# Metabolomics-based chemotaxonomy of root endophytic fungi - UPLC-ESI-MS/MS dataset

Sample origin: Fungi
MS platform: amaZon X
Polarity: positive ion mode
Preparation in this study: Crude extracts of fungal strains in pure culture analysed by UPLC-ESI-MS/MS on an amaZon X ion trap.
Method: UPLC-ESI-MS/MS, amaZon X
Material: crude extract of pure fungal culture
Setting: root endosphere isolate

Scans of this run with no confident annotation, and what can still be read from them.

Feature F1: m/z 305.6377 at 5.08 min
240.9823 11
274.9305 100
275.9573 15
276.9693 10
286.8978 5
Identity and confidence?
Likely inorganic or metal-containing ion.

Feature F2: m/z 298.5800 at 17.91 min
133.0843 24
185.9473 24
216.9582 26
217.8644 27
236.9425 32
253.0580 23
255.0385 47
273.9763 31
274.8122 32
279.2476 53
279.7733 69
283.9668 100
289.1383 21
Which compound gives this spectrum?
Likely inorganic or metal-containing ion.

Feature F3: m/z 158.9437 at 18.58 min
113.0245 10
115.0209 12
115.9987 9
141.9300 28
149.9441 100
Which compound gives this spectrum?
Likely inorganic or metal-containing ion.
